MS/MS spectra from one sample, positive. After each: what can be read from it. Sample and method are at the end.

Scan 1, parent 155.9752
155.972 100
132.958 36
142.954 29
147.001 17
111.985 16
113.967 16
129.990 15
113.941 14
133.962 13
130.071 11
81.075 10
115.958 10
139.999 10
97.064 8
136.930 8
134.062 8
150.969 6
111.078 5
Likely inorganic or metal-containing ion. A better scan would help confirm this. Elutes at 3.8 min.

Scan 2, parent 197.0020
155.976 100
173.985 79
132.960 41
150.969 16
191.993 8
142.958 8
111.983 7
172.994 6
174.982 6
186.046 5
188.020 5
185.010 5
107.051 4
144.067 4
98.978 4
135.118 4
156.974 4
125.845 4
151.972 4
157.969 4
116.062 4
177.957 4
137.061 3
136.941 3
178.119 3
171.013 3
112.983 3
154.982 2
Likely inorganic or metal-containing ion. Elutes at 3.4 min.

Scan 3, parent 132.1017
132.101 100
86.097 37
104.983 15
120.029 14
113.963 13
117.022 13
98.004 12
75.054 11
Likely formula C6H13NO2 ([M+H]+, ion C6H14NO2+). Elutes at 3.5 min.

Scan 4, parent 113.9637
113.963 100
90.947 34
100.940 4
Likely iron adduct ion: FeC2H4NO+. A better scan would help confirm this. Elutes at 3.9 min.

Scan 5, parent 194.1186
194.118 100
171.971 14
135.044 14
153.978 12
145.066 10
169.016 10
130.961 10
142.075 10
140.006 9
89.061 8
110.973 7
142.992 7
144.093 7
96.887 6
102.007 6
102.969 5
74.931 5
Best ion formula, uncertain: C11H16NO2+. A better scan would help confirm this. Elutes at 3.7 min.

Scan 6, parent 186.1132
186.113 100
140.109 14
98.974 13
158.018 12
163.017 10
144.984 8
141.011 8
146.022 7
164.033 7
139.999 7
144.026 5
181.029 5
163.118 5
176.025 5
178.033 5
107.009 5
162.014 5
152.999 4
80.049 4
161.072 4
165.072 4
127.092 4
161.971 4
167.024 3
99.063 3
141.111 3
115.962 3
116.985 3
Best ion formula, uncertain: C9H16NO3+. A better scan would help confirm this. Elutes at 4.1 min.

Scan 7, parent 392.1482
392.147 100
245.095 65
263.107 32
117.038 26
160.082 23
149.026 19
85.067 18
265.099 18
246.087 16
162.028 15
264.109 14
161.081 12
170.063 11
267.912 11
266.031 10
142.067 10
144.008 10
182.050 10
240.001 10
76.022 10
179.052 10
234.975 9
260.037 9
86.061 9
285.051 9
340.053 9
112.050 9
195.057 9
Precursor loses C5H7NO3 to 263.107. No confident formula. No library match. Elutes at 3.4 min.

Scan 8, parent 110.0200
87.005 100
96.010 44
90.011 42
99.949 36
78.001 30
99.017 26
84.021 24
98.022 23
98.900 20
Likely magnesium adduct ion: MgC2H4N3O+. A better scan would help confirm this. Elutes at 3.8 min.

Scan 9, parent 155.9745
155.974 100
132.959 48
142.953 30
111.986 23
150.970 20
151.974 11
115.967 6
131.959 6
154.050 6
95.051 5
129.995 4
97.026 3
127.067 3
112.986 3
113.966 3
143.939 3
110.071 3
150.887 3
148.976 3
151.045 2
Likely inorganic or metal-containing ion. Elutes at 3.3 min.

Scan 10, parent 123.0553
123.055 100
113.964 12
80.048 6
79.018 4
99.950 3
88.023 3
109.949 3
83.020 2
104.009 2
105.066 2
Best ion formula, uncertain: C6H7N2O+. Elutes at 3.7 min.

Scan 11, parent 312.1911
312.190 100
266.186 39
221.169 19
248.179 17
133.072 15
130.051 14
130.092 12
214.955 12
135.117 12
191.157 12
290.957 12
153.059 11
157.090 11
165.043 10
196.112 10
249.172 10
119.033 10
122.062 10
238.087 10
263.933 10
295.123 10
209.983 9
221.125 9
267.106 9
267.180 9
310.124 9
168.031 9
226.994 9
Precursor loses CH2O2 to 266.186. No confident formula. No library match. Elutes at 3.6 min.

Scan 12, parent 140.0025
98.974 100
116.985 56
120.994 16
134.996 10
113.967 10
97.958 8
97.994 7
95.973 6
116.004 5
Likely inorganic or metal-containing ion. Elutes at 3.3 min.

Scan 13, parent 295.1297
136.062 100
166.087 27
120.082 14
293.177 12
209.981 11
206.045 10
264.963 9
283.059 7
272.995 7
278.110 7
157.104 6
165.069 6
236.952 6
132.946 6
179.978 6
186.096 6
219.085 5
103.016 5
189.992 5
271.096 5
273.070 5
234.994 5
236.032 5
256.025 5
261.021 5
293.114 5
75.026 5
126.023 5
Tentatively Glutamylphenylalanine, NC(CCC(=O)NC(Cc1ccccc1)C(=O)O)C(=O)O (C14H18N2O5, [M+H]+). A better scan would help confirm this. Elutes at 3.5 min.
Fragment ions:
- 136.062 C7H8N2O+•
- 165.069 C13H9+ (loss of CH10N2O5)
- 206.045 C10H8NO4+ (loss of C4H11NO)
Structure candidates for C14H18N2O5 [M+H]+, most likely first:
- Glutamylphenylalanine, NC(CCC(=O)NC(Cc1ccccc1)C(=O)O)C(=O)O (52%)
- 4-amino-4-[(1-carboxy-2-phenylethyl)carbamoyl]butanoic acid, NC(CCC(=O)O)C(=O)NC(Cc1ccccc1)C(=O)O (5%)
- CC(=O)NC(CO)C(=O)NC(Cc1ccccc1)C(=O)O (3%)
- other (40%)

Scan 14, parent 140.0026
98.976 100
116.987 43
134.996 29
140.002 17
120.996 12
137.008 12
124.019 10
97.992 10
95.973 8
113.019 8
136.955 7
Likely inorganic or metal-containing ion. Elutes at 3.9 min.

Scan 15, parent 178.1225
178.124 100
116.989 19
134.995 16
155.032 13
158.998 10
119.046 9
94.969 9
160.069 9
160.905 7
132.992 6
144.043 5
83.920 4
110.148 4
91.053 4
Best ion formula, uncertain: C11H16NO+. A better scan would help confirm this. Elutes at 3.5 min.

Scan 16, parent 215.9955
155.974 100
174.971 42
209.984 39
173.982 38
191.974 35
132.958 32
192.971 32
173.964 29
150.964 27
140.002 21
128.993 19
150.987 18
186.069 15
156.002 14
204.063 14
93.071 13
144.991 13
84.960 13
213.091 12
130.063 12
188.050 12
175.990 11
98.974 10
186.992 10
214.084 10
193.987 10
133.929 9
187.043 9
Likely inorganic or metal-containing ion. A better scan would help confirm this. Elutes at 3.3 min.

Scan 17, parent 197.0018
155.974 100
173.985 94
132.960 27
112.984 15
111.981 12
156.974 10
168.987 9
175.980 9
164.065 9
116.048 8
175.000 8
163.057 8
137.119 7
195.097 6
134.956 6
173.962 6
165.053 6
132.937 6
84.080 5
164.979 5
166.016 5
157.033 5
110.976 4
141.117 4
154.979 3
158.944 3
Likely inorganic or metal-containing ion. A better scan would help confirm this. Elutes at 4.0 min.

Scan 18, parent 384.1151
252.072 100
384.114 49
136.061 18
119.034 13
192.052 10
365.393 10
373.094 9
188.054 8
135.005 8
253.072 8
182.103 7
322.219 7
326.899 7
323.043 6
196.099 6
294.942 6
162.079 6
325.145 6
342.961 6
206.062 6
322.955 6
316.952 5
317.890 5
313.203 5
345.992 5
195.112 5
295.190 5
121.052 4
Tentatively S-N6-succinyladenosine, O=C(O)CC(Nc1ncnc2c1ncn2C1OC(CO)C(O)C1O)C(=O)O (C14H17N5O8, [M+H]+). Elutes at 3.3 min.
Fragment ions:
- 136.061 C5H6N5+
- 182.103 C7H12N5O+
- 188.054 C7H10NO5+ (loss of C7H8N4O3)
- 192.052 C9H8N2O3+•
- 195.112 C10H15N2O2+ (loss of C4H3N3O6)
- 252.072 C9H10N5O4+ (loss of C5H8O4)
- 253.072 C13H9N4O2+ (loss of CH9NO6)
- 384.114 C14H18N5O8+ precursor
Structure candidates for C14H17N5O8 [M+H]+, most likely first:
- S-N6-succinyladenosine, O=C(O)CC(Nc1ncnc2c1ncn2C1OC(CO)C(O)C1O)C(=O)O (60%)
- other (40%)

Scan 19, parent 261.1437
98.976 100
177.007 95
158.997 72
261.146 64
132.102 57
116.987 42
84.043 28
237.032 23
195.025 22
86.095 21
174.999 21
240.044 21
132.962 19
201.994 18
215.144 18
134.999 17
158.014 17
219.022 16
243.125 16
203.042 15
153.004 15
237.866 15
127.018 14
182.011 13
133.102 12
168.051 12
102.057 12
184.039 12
Composition C11H21N2O5+; not identified further. A better scan would help confirm this. Much of the strong signal is not assigned to this ion. Elutes at 3.3 min.

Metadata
Organism or sample type: Mus musculus
Acquired on: maXis
Health: autism spectrum disorder model
Data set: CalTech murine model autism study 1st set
